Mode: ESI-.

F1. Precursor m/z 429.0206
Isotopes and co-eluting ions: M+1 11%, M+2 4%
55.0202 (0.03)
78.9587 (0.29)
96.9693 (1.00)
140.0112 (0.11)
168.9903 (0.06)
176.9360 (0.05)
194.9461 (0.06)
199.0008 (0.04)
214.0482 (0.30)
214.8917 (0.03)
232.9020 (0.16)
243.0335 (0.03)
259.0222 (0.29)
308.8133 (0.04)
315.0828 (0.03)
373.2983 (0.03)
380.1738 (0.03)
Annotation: Peaks explained: 259.0222 C6H12O9P-, 168.9903 C3H6O6P-, 96.9693 H2O4P-, 78.9587 O3P-. Ion C9H19O15P2-, likely [M-H]- of C9H20O15P2; structure open. Likely class: Organooxygen compounds. Confidence 0.81. Retention time: 6.4 min. Collision energy 35.
Ranked candidates for C9H20O15P2 [M-H]-: 23% O=C(C(O)C(O)C(O)COP(=O)(O)O)C(O)C(O)C(O)COP(=O)(O)O (in silico); 77% other

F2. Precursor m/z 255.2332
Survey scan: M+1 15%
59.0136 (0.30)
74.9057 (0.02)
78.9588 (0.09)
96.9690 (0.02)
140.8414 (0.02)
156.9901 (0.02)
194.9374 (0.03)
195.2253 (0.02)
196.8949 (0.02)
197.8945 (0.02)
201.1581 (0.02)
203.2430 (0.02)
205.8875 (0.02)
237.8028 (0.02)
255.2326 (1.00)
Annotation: Composition C16H31O2-; not identified further. This scan alone may not settle the call. Confidence 0.90. Retention time: 6.4 min. Collision energy 35.

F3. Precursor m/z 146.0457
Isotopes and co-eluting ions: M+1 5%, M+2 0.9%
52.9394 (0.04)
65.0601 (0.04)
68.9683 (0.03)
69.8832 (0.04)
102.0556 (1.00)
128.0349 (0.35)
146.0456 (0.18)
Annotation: Assigned ions: 128.0349 C5H6NO3-, 102.0556 C4H8NO2-. [M-H]- of C5H9NO4; best candidate, uncertain: glutamic acid, NC(CCC(=O)O)C(=O)O. Confidence 0.62. Retention time: 6.4 min. Collision energy 35.
Ranked candidates for C5H9NO4 [M-H]-: 62% glutamic acid, NC(CCC(=O)O)C(=O)O; 3% threo-beta-Methylaspartic acid, CC(C(=O)O)C(N)C(=O)O; 35% other

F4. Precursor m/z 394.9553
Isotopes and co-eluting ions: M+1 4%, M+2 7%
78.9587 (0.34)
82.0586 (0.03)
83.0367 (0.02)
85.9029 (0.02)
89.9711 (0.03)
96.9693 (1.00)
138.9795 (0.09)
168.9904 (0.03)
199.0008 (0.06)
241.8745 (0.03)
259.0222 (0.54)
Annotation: Likely inorganic or metal-containing ion. Confidence 0.80. Retention time: 6.5 min. Collision energy 35.

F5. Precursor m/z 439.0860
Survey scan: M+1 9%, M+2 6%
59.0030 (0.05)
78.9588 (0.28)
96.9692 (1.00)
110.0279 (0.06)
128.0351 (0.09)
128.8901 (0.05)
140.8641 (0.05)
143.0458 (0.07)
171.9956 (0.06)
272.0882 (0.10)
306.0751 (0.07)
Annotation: Likely inorganic or metal-containing ion. Confidence 0.80. Retention time: 6.5 min. Collision energy 35.

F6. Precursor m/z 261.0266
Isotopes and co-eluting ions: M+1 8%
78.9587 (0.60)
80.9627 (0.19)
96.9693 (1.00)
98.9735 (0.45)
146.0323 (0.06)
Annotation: Likely inorganic or metal-containing ion. Confidence 0.80. Retention time: 6.5 min. Collision energy 35.

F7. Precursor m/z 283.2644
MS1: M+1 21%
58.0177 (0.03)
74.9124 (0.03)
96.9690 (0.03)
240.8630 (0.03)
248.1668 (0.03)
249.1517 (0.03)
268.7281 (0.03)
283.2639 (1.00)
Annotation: Best ion formula, uncertain: C18H35O2-. Retention time: 6.5 min. Collision energy 35.

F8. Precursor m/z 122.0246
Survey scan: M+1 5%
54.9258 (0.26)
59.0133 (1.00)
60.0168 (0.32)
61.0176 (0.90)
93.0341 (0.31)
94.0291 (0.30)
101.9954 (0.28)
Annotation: Ion C6H4NO2-, likely [M-H]- of C6H5NO2; structure open. Retention time: 6.5 min. Collision energy 35.

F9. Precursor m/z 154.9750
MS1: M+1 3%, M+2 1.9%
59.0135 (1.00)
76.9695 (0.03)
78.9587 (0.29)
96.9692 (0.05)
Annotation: Assigned ions: 96.9692 H2O4P-, 78.9587 O3P-, 59.0135 C2H3O2-. [M-H]- of C2H5O6P; best candidate, uncertain: 2-Phosphoglycolic Acid, O=C(O)COP(=O)(O)O. Confidence 0.70. Retention time: 6.5 min. Collision energy 35.
Ranked candidates for C2H5O6P [M-H]-: 70% 2-Phosphoglycolic Acid, O=C(O)COP(=O)(O)O; 30% other

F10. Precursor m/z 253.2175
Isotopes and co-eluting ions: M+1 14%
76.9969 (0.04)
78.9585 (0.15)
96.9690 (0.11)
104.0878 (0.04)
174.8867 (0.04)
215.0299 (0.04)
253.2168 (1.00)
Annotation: Best ion formula, uncertain: C16H29O2-. Retention time: 6.5 min. Collision energy 35.

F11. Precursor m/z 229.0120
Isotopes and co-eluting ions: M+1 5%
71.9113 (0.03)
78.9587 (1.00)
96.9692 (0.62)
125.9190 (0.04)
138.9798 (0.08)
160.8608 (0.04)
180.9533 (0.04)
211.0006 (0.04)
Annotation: Assigned ions: 138.9798 C2H4O5P-, 96.9692 H2O4P-, 78.9587 O3P-. [M-H]- of C5H11O8P; best candidate, uncertain: Ribose-5-phosphate, O=CC(O)C(O)C(O)COP(=O)(O)O. Confidence 0.58. Retention time: 6.5 min. Collision energy 35.
Ranked candidates for C5H11O8P [M-H]-: 58% Ribose-5-phosphate, O=CC(O)C(O)C(O)COP(=O)(O)O; 8% Ribose 5-phosphate, O=P(O)(O)OCC1OC(O)C(O)C1O; 34% other

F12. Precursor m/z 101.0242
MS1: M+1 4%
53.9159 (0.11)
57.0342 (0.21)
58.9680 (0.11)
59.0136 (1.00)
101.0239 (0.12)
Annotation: Main product ions: 59.0136 C2H3O2-, 57.0342 C3H5O-. Best ion formula, uncertain: C4H5O3-. Confidence 0.89. Retention time: 6.5 min. Collision energy 35.

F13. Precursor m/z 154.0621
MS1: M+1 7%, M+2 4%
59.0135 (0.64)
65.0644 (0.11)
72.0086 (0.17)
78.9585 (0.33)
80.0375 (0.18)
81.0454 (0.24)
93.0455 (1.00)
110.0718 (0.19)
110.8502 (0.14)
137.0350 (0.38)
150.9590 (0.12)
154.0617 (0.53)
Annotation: Likely histidine, NC(Cc1c[nH]cn1)C(=O)O (C6H9N3O2, [M-H]-). Likely class: Carboxylic acids and derivatives. Confidence 0.88. Retention time: 6.5 min. Collision energy 35.
Ranked candidates for C6H9N3O2 [M-H]-: 88% histidine, NC(Cc1c[nH]cn1)C(=O)O; 12% other

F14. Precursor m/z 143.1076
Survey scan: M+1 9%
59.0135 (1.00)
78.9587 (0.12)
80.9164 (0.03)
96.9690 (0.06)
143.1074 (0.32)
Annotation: Ion C8H15O2-, likely [M-H]- of C8H16O2; structure open. Confidence 0.84. Retention time: 6.5 min. Collision energy 35.
Ranked candidates for C8H16O2 [M-H]-: 9% octanoate, CCCCCCCC(=O)O; 6% Hexyl acetate, CCCCCCOC(C)=O; 3% 3,3-dimethylhexanoic acid, CCCC(C)(C)CC(=O)O; 3% oct-4-ene-1,2-diol, CCCC=CCC(O)CO; 3% 3,5-dimethylhexanoic acid, CC(C)CC(C)CC(=O)O; 76% other

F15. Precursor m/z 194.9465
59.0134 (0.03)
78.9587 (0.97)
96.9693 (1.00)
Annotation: Likely inorganic or metal-containing ion. Confidence 0.80. Retention time: 6.5 min. Collision energy 35.

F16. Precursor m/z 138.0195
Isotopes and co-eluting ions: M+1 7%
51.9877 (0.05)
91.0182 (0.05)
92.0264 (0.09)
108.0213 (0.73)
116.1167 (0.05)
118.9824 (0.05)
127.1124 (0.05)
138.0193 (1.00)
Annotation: Composition C6H4NO3-; not identified further. Retention time: 6.5 min. Collision energy 35.

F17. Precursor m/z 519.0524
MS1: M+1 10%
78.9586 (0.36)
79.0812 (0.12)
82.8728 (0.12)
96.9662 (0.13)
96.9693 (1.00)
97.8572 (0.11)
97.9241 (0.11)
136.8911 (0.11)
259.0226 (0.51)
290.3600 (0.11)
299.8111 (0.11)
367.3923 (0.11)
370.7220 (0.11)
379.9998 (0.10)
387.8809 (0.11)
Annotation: Likely inorganic or metal-containing ion. Confidence 0.65. Retention time: 6.5 min. Collision energy 35.

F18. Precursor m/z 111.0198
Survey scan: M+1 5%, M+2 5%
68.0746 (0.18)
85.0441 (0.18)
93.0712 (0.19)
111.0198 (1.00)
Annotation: Best ion formula, uncertain: C4H3N2O2-. This scan alone may not settle the call. Retention time: 6.5 min. Collision energy 35.

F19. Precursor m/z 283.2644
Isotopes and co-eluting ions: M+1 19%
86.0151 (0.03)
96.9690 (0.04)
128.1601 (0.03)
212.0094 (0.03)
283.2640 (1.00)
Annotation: Best ion formula, uncertain: C18H35O2-. Retention time: 6.5 min. Collision energy 35.

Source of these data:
Organism or sample type: Vibrio cholerae
Acquired on: Thermo Fusion Orbitrap
Sample: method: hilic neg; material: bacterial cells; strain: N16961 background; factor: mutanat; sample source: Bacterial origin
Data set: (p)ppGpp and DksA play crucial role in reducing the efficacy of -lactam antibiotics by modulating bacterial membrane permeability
